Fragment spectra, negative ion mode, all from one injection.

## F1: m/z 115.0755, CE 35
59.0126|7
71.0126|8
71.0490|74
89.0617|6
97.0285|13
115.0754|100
By mass alone: 89.0617 C4H9O2-, 71.0126 C3H3O2-, 59.0126 C2H3O2-. Ranked ion formulas (unconfirmed): C6H11O2- (82% of fragment height). If right, neutral C6H12O2, [M-H]-. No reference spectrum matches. The spectrum may be mixed. tR 12.6 min.

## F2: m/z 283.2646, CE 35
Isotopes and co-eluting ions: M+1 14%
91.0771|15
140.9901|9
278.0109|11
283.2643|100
Ion formula probably C18H35O2-. tR 12.7 min.

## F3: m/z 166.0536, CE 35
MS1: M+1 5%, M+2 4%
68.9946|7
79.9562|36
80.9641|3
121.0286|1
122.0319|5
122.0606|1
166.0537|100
Ranked ion formulas (unconfirmed): C5H12NO3S- (54% of fragment height). If right, neutral C5H13NO3S, [M-H]-. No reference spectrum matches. tR 12.7 min.

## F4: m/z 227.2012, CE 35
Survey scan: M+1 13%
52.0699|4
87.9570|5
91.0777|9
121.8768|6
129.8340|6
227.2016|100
Ion formula probably C14H27O2-. tR 12.7 min.

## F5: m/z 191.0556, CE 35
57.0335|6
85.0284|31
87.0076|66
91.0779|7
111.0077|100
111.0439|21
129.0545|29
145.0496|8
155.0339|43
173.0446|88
Precursor loses H2O to 173.0446, 2 H2O to 155.0339. Fragment formulas: 173.0446 C7H9O5-, 155.0339 C7H7O4-, 129.0545 C6H9O3-, 111.0077 C5H3O3-, 87.0076 C3H3O3-, 85.0284 C4H5O2-. Ion formula probably C7H11O6-. (p = 0.72) The spectrum may be mixed. tR 12.8 min.

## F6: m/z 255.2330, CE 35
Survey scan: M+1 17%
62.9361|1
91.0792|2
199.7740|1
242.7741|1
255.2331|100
Ion formula probably C16H31O2-. tR 12.8 min.

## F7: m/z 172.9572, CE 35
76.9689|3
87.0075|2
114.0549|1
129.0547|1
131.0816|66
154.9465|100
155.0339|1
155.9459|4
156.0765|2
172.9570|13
Probably not a sample metabolite as such: iron adduct ion, FeCH9O4S-. (p = 0.55). tR 12.8 min.

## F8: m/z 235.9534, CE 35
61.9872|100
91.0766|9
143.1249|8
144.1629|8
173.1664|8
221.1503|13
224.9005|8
Ranked ion formulas (unconfirmed): C7H4Cl2NO4- (36% of fragment height). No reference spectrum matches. tR 12.9 min.

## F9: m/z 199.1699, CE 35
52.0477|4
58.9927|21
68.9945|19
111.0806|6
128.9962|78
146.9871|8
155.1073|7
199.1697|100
Composition C12H23O2-; not identified further. This scan alone may not settle the call. Some main peaks are unassigned, so the spectrum may be mixed. The spectrum may be mixed. tR 12.9 min.

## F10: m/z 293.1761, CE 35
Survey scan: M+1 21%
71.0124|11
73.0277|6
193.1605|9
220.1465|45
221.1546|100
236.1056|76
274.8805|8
[M-H]- of C17H26O4; a weak lead is CC(C)(C)C1=CC(O)(CCC(=O)O)C=C(C(C)(C)C)C1=O or something close to it. Likely class: Prenol lipids. (p = 0.52). tR 13.0 min.
Possible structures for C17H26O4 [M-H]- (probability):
CC(C)(C)C1=CC(O)(CCC(=O)O)C=C(C(C)(C)C)C1=O: 34%
2-(3,5-ditert-butyl-4-hydroxyphenoxy)propanoic acid, CC(Oc1cc(C(C)(C)C)c(O)c(C(C)(C)C)c1)C(=O)O: 10%
not listed: 56%

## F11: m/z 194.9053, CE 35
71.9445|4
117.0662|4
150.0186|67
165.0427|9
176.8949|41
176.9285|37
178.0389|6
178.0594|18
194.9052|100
Reads as inorganic or metal-containing ion. This scan alone may not settle the call. (p = 0.78) The spectrum may be mixed. tR 13.0 min.

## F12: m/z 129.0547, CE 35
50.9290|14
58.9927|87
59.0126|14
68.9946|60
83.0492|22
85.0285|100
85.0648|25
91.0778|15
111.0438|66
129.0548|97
Precursor loses H2O to 111.0438. Ion formula probably C6H9O3-. (p = 0.77) The spectrum may be mixed. tR 13.2 min.

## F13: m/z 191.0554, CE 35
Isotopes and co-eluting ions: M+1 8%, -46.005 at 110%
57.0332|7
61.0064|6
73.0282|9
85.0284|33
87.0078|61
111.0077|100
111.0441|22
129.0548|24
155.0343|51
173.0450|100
Precursor loses H2O to 173.0450, 2 H2O to 155.0343. Fragments: 173.0450 C7H9O5-, 111.0077 C5H3O3-. Ion formula probably C7H11O6-. (p = 0.72). tR 13.2 min.

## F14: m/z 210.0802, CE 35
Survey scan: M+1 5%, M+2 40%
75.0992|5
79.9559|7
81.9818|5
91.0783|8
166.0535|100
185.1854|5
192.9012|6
By mass alone: 91.0783 C4H11O2-. Ranked ion formulas (unconfirmed): C7H16NO4S- (63% of fragment height). If right, neutral C7H17NO4S, [M-H]-. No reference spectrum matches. tR 13.2 min.

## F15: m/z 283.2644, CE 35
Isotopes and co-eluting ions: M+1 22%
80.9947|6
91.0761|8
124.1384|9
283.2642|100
Ion formula probably C18H35O2-. tR 13.2 min.

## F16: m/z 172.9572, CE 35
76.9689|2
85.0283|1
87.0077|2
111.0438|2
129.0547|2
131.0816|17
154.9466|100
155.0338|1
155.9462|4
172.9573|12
Reads as inorganic or metal-containing ion. (p = 0.80). tR 13.2 min.

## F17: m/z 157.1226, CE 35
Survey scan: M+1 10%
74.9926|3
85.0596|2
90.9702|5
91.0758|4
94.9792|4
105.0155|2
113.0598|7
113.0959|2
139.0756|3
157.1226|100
Ion formula probably C9H17O2-. tR 13.3 min.

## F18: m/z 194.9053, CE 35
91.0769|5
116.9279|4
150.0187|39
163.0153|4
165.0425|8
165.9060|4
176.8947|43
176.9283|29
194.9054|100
Reads as inorganic or metal-containing ion. This scan alone may not settle the call. (p = 0.78). tR 13.4 min.

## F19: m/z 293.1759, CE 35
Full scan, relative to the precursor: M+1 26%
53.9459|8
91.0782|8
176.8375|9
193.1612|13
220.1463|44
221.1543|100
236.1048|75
[M-H]- of C17H26O4; a weak lead is CC(C)(C)C1=CC(O)(CCC(=O)O)C=C(C(C)(C)C)C1=O or something close to it. (p = 0.51). tR 13.4 min.
Possible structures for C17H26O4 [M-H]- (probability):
CC(C)(C)C1=CC(O)(CCC(=O)O)C=C(C(C)(C)C)C1=O: 33%
2-(3,5-ditert-butyl-4-hydroxyphenoxy)propanoic acid, CC(Oc1cc(C(C)(C)C)c(O)c(C(C)(C)C)c1)C(=O)O: 10%
not listed: 57%

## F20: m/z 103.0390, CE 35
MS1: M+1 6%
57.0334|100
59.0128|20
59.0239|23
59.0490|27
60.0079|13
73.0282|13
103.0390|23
Precursor loses CH2O to 73.0282, CO2 to 59.0490, CH2O2 to 57.0334. By mass alone: 59.0490 C3H7O-, 59.0128 C2H3O2-, 57.0334 C3H5O-. Ranked ion formulas (unconfirmed): C4H7O3- (73% of fragment height). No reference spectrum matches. tR 13.5 min.

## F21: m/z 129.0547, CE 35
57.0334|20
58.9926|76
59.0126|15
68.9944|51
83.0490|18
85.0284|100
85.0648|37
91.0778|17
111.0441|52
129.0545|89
Precursor loses H2O to 111.0441, CO2 to 85.0648. By mass alone: 59.0126 C2H3O2-, 57.0334 C3H5O-. No confident formula. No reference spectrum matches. The spectrum may be mixed. tR 13.6 min.

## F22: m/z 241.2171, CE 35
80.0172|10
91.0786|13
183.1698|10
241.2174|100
Ion formula probably C15H29O2-. tR 13.6 min.

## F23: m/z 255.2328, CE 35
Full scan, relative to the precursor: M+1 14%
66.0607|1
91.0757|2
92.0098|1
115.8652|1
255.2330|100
Ion formula probably C16H31O2-. tR 13.6 min.

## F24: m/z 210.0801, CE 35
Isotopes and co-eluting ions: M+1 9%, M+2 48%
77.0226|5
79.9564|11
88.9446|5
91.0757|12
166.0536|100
Ranked ion formulas (unconfirmed): C7H16NO4S- (79% of fragment height). If right, neutral C7H17NO4S, [M-H]-. If C7H16NO4S-: peaks explained: 166.0536 C5H12NO3S-, 91.0757 C4H11O2-. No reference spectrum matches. tR 13.6 min.

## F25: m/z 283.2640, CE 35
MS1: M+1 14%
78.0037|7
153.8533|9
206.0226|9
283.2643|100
Ion formula probably C18H35O2-. tR 13.6 min.

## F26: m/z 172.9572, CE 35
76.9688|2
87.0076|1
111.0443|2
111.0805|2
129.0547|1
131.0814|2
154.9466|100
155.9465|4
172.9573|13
Precursor loses H2O to 154.9466. Ranked ion formulas (unconfirmed): C5H2ClN2OS- (58% of fragment height); C7H3Cl2O- (50% of fragment height). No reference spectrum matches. tR 13.6 min.

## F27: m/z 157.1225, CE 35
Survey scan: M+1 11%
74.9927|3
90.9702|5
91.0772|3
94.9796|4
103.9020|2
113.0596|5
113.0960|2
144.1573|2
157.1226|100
Ion formula probably C9H17O2-. tR 13.7 min.

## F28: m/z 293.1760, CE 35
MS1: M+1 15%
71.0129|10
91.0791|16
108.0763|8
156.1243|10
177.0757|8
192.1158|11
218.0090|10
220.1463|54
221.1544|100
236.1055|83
[M-H]- of C17H26O4; a weak lead is CC(C)(C)C1=CC(O)(CCC(=O)O)C=C(C(C)(C)C)C1=O or something close to it. (p = 0.50). tR 13.8 min.
Possible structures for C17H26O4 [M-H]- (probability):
CC(C)(C)C1=CC(O)(CCC(=O)O)C=C(C(C)(C)C)C1=O: 33%
2-(3,5-ditert-butyl-4-hydroxyphenoxy)propanoic acid, CC(Oc1cc(C(C)(C)C)c(O)c(C(C)(C)C)c1)C(=O)O: 10%
not listed: 57%

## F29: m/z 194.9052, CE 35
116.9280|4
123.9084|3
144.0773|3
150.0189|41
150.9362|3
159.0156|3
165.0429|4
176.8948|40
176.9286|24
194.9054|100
Reads as inorganic or metal-containing ion. This scan alone may not settle the call. (p = 0.78). tR 13.8 min.

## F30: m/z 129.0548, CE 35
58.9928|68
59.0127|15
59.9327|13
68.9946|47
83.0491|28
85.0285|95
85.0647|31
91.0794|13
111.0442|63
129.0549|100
Precursor loses H2O to 111.0442, CO2 to 85.0647. Peaks explained: 111.0442 C6H7O2-, 85.0285 C4H5O2-. Ion formula probably C6H9O3-. (p = 0.77) The spectrum may be mixed. tR 13.9 min.

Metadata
Sample origin: Mus musculus
MS platform: Thermo Q Exactive Orbitrap
Preparation in this study: Cells rinsed in ice-cold ammonium acetate, extracted with 80% methanol, dried, resuspended in water/acetonitrile; ZIC-pHILIC HILIC column, Q-Exactive, polarity switching, MS1 resolution 70,000.
Treatment: IL-2 and IL-15 stimulation
Material: primary NK cells from spleen
Dataset: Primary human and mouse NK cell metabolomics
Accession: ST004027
